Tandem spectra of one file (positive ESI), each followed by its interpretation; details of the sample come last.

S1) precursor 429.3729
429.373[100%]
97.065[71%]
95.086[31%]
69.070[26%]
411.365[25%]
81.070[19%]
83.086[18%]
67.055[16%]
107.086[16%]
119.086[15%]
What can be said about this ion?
Likely formula C29H48O2 ([M+H]+, ion C29H49O2+). This scan alone may not settle the call. Elutes at 9.1 min.
Possible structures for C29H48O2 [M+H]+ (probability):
- 42% CCC(CCC(C)C1CCC2C3C(=O)C=C4CC(O)CCC4(C)C3CCC12C)C(C)C
- 7% Stigmastane-3,6-dione, CCC(CCC(C)C1CCC2C3CC(=O)C4CC(=O)CCC4(C)C3CCC12C)C(C)C
- 4% CCC(CCC(C)C1CCC2C3C(C=O)=C4CC(O)CCC4(C)C3CCC12C)C(C)C
- 3% CCC(CCC(C)C1CCC2C3C(=O)C(=O)C4CCCCC4(C)C3CCC12C)C(C)C
- 44% not listed

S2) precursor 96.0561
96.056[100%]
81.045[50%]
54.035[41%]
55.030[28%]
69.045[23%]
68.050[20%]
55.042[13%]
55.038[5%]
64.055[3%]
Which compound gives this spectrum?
Neutral losses: HCN to 69.045. Main product ions: 69.045 C3H5N2+, 55.030 C2H3N2+, 54.035 C3H4N+. Ion formula probably C4H6N3+. Elutes at 9.5 min.
Possible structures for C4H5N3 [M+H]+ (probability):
- 14% 2-aminopyrimidine, Nc1ncccn1
- 86% not listed

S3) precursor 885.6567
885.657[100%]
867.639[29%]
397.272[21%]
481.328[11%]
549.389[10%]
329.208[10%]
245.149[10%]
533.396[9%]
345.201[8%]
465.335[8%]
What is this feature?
Formula: undetermined. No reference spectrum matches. Elutes at 9.2 min.

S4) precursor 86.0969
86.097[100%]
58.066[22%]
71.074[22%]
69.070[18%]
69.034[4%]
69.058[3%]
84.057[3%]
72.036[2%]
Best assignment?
Neutral losses: NH3 to 69.070, C2H4 to 58.066. Likely formula C5H11N ([M+H]+, ion C5H12N+). Elutes at 9.1 min.
Possible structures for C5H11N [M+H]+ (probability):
- 38% Piperidine, C1CCNCC1
- 10% 3-methylbutan-1-imine, CC(C)CC=N
- 4% 2-methylbutan-1-imine, CCC(C)C=N
- 48% not listed

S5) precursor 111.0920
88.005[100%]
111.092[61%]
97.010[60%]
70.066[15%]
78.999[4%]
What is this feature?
Composition C6H11N2+; not identified further. This scan alone may not settle the call. Some main peaks are unassigned, so the spectrum may be mixed. Elutes at 9.1 min.

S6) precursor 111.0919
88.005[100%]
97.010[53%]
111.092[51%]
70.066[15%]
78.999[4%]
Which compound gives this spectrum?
Ion formula probably C6H11N2+. May be an in-source fragment. Some main peaks are unassigned, so the spectrum may be mixed. Elutes at 9.4 min.

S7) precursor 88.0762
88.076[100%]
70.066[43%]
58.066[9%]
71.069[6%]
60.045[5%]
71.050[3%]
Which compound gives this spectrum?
Neutral losses: H2O to 70.066, C2H4 to 60.045, CH2O to 58.066. Low-mass fragments fit 71.050 C4H7O+, 70.066 C4H8N+. Often a marker: 70.066 (proline immonium); isomers are possible. Formula: undetermined. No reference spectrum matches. Elutes at 9.6 min.

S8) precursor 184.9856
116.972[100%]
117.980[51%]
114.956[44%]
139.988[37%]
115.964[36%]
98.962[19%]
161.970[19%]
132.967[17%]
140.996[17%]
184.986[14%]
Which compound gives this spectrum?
Likely inorganic or metal-containing ion. Elutes at 9.5 min.

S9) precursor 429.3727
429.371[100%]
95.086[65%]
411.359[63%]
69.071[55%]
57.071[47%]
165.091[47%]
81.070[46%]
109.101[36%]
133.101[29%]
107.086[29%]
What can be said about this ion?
Main product ions: 165.091 C10H13O2+, 109.101 C8H13+, 95.086 C7H11+, 81.070 C6H9+, 69.071 C5H9+, 57.071 C4H9+. Likely formula C29H48O2 ([M+H]+, ion C29H49O2+). Class: Steroids and steroid derivatives. Elutes at 9.7 min.
Possible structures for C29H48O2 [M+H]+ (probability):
- 12% 6alpha-hydroxystigmast-4-en-3-one, CCC(CCC(C)C1CCC2C3CC(O)C4=CC(=O)CCC4(C)C3CCC12C)C(C)C
- 8% CCC(CCC(C)C1CCC2C3C(=O)C=C4CC(O)CCC4(C)C3CCC12C)C(C)C
- 80% not listed

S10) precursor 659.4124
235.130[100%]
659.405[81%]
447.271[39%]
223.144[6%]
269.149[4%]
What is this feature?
Tentative formulas, best first: C33H59N2O11+ (82% of fragment height). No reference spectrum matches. Elutes at 9.4 min.

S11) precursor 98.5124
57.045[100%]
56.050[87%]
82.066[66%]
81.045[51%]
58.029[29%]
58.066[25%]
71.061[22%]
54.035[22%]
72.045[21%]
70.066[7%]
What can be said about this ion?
Formula: undetermined. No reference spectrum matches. Elutes at 9.4 min.

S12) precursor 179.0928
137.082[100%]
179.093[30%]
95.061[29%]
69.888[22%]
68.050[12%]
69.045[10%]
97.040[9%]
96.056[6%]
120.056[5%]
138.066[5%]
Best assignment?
Neutral losses: C2H2O to 137.082. Fragments: 137.082 C6H9N4+, 95.061 C5H7N2+, 69.045 C3H5N2+, 68.050 C4H6N+. Likely formula C8H10N4O ([M+H]+, ion C8H11N4O+). Elutes at 9.4 min.

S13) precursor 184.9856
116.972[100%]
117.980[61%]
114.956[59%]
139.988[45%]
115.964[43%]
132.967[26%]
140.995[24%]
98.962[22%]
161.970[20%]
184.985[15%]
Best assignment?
Likely inorganic or metal-containing ion. Elutes at 9.4 min.

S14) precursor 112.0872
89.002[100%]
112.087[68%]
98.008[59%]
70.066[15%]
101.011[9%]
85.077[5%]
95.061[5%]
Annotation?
Peaks explained: 95.061 C5H7N2+, 85.077 C4H9N2+, 70.066 C4H8N+. Likely formula C5H9N3 ([M+H]+, ion C5H10N3+). Some main peaks are unassigned, so the spectrum may be mixed. Elutes at 9.2 min.

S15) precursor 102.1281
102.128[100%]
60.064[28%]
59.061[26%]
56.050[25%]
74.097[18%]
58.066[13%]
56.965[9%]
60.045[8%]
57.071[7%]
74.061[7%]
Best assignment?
Neutral losses: C2H4 to 74.097, C2H7N to 57.071. Composition C6H16N+; not identified further. Elutes at 9.5 min.

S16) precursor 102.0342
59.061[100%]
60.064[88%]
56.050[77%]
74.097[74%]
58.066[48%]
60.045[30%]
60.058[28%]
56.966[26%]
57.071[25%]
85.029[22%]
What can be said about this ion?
Formula: undetermined. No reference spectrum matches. Elutes at 9.5 min.

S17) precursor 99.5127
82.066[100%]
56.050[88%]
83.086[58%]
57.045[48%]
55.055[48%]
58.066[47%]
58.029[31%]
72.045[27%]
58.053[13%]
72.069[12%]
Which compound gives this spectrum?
Formula: undetermined. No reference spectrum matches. Elutes at 9.2 min.

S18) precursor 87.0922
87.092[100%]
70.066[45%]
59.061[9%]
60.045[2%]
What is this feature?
Neutral losses: NH3 to 70.066, C2H4 to 59.061. Fragments: 70.066 C4H8N+, 59.061 C2H7N2+. [M+H]+ of C4H10N2; best candidate, uncertain: Piperazine, C1CNCCN1. Elutes at 9.1 min.
Possible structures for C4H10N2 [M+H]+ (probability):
- 69% Piperazine, C1CNCCN1
- 4% pyrrolidin-3-amine, NC1CCNC1
- 27% not listed

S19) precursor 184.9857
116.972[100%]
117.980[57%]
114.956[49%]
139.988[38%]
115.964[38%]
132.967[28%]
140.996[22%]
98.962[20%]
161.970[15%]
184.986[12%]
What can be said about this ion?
Likely inorganic or metal-containing ion. Elutes at 9.7 min.

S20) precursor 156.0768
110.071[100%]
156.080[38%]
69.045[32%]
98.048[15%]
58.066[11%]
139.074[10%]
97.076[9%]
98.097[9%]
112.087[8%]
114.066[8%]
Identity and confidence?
Neutral losses: CH2O2 to 110.071. [M+H]+ of C6H9N3O2, probably histidine, NC(Cc1c[nH]cn1)C(=O)O. Elutes at 9.7 min.
Possible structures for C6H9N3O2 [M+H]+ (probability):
- 76% histidine, NC(Cc1c[nH]cn1)C(=O)O
- 24% not listed

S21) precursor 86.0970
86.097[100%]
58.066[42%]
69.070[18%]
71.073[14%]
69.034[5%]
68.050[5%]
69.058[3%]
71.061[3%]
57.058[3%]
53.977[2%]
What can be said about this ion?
Neutral losses: NH3 to 69.070, C2H4 to 58.066. Low-mass fragments fit 69.070 C5H9+, 58.066 C3H8N+. Formula: undetermined. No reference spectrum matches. Elutes at 9.3 min.

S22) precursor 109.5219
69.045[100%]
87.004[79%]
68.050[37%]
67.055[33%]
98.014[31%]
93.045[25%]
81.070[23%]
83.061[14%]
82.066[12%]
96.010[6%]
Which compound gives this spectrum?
Formula: undetermined. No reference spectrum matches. Elutes at 9.1 min.

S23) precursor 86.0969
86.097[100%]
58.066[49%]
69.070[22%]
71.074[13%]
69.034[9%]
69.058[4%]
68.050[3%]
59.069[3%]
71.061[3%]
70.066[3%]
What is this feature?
Neutral losses: NH3 to 69.070, C2H4 to 58.066. Assigned ions: 70.066 C4H8N+, 69.070 C5H9+, 58.066 C3H8N+. Likely formula C5H11N ([M+H]+, ion C5H12N+). Elutes at 9.5 min.
Possible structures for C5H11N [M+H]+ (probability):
- 6% pentan-3-imine, CCC(=N)CC
- 4% pentan-2-imine, CCCC(C)=N
- 90% not listed

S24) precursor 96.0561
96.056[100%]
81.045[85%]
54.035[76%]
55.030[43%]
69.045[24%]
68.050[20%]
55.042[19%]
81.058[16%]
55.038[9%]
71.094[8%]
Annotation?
Neutral losses: HCN to 69.045. Fragments: 69.045 C3H5N2+, 55.030 C2H3N2+, 54.035 C3H4N+. Ion formula probably C4H6N3+. Elutes at 9.7 min.
Possible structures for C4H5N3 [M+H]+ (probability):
- 14% 2-aminopyrimidine, Nc1ncccn1
- 86% not listed

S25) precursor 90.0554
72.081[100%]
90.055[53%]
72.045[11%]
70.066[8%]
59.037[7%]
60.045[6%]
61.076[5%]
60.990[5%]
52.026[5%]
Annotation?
Neutral losses: H2O to 72.045. Peaks explained: 72.045 C3H6NO+, 60.045 C2H6NO+. Composition C3H8NO2+; not identified further. Elutes at 9.5 min.

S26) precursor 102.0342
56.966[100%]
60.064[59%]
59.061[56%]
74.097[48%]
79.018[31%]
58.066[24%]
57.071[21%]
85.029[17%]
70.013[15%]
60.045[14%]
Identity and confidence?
Formula: undetermined. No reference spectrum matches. Elutes at 9.1 min.

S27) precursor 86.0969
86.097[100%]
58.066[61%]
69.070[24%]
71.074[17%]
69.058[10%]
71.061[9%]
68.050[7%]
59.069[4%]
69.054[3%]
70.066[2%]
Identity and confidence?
Neutral losses: NH3 to 69.070, C2H4 to 58.066. Assigned ions: 70.066 C4H8N+, 69.070 C5H9+, 58.066 C3H8N+. Likely formula C5H11N ([M+H]+, ion C5H12N+). Class: Organonitrogen compounds. Elutes at 9.7 min.
Possible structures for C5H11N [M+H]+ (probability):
- 6% pentan-3-imine, CCC(=N)CC
- 4% pentan-2-imine, CCCC(C)=N
- 90% not listed

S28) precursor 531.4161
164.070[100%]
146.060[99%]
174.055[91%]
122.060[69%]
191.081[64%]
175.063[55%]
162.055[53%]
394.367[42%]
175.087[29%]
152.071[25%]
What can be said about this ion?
Low-mass fragments fit 152.071 C8H10NO2+, 122.060 C7H8NO+. Formula: undetermined. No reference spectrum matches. Elutes at 9.5 min.

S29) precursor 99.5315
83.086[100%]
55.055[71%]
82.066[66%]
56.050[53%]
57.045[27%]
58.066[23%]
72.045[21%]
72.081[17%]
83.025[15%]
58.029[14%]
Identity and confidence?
Formula: undetermined. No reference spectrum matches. Elutes at 9.0 min.

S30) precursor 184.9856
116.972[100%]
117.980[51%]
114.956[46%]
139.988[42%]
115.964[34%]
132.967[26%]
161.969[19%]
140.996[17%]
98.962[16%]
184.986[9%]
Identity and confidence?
Likely inorganic or metal-containing ion. Elutes at 9.0 min.

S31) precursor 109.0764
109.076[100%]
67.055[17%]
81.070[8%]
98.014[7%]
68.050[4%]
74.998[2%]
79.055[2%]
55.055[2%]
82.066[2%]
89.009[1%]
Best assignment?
Fragment formulas: 68.050 C4H6N+, 67.055 C5H7+. Likely formula C6H8N2 ([M+H]+, ion C6H9N2+). Elutes at 9.0 min.
Possible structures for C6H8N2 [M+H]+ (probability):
- 40% 2,6-dimethylpyrazine, Cc1cncc(C)n1
- 6% 2,5-dimethylpyrazine, Cc1cnc(C)cn1
- 4% 2,3-dimethylpyrazine, Cc1nccnc1C
- 3% 2,4-dimethylpyrimidine, Cc1ccnc(C)n1
- 47% not listed

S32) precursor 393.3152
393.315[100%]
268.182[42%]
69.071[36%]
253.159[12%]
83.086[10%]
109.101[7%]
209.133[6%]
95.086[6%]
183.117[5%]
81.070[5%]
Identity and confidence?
Assigned ions: 253.159 C18H21O+, 83.086 C6H11+, 69.071 C5H9+. [M+H]+ of C28H40O; best candidate, uncertain: Ergosta-4,6,8(14),22-tetraen-3-one, CC(C)C(C)C=CC(C)C1CCC2=C3C=CC4=CC(=O)CCC4(C)C3CCC21C. Elutes at 9.7 min.
Possible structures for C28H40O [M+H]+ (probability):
- 66% Ergosta-4,6,8(14),22-tetraen-3-one, CC(C)C(C)C=CC(C)C1CCC2=C3C=CC4=CC(=O)CCC4(C)C3CCC21C
- 34% not listed

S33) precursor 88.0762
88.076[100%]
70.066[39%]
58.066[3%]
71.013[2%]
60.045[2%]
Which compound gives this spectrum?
Neutral losses: H2O to 70.066. Low-mass fragments fit 70.066 C4H8N+. Often a marker: 70.066 (proline immonium); isomers are possible. Formula: undetermined. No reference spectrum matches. Elutes at 9.1 min.

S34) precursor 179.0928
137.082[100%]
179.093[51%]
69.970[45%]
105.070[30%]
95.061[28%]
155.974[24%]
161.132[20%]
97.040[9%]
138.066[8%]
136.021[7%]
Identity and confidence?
Neutral losses: C2H2O to 137.082. Fragments: 138.066 C6H8N3O+, 137.082 C6H9N4+, 97.040 C4H5N2O+, 95.061 C5H7N2+. Ion formula probably C8H11N4O+. Elutes at 9.3 min.

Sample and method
Mass spectrometer: Q Exactive Plus
Sample: method: C18 reverse phase, positive mode, Q Exactive Plus; state: OK; material: backyard soil; setting: city: Norman; extract: methanol/dichloromethane/ethyl acetate/acetonitrile 1:1:1:1
Title: Universtiy of Oklahoma USA soils 2019
Tags: soil, citizen science
MassIVE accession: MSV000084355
